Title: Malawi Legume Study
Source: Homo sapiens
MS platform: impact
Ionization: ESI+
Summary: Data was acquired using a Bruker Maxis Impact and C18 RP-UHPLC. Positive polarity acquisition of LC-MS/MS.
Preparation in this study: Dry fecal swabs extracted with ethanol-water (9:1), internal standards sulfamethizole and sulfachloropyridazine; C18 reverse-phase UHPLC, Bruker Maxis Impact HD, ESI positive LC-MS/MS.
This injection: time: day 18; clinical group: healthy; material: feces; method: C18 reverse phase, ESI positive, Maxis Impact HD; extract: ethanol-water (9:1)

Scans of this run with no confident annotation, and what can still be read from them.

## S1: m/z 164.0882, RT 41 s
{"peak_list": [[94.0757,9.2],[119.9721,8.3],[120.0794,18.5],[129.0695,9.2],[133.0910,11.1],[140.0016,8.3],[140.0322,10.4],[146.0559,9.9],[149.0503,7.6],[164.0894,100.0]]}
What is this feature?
No formula scored well. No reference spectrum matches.

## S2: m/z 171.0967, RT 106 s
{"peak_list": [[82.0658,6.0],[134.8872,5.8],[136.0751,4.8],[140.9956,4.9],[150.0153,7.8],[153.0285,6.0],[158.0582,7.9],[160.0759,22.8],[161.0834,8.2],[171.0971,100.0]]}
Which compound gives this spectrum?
By mass alone: 82.0658 C5H8N+. No formula scored well. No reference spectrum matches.

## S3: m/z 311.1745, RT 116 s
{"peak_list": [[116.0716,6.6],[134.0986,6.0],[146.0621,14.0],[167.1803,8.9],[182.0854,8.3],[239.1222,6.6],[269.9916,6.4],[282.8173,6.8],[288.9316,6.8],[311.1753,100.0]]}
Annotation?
No formula scored well. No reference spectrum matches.

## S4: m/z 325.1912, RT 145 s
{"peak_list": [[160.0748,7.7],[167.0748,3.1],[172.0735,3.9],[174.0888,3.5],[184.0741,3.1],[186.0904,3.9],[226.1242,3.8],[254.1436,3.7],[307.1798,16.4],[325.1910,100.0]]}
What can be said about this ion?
Composition C20H25N2O2+; not identified further.

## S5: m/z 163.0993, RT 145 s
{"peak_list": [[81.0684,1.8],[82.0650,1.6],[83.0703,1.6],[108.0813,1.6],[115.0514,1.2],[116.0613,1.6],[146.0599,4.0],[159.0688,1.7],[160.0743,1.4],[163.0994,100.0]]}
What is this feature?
By mass alone: 108.0813 C7H10N+, 82.0650 C5H8N+. No formula scored well. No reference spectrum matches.

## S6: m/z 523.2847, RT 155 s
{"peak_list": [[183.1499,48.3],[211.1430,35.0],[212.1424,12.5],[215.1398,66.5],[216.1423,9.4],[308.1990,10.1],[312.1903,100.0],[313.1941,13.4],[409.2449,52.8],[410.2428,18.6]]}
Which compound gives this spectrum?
Ranked ion formulas (unconfirmed): C27H43N2O6S+ (85% of fragment height). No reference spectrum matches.

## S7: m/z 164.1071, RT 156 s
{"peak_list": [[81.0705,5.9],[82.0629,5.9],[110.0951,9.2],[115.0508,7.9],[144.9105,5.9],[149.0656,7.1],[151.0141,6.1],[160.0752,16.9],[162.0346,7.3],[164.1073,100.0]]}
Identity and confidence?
Best ion formula, uncertain: C10H14NO+.

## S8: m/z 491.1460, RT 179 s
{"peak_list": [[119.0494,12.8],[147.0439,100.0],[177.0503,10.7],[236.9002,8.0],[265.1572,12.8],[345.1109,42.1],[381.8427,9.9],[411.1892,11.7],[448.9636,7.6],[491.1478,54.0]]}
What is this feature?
Mass differences fit SO3 to 411.1892. No formula scored well. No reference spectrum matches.
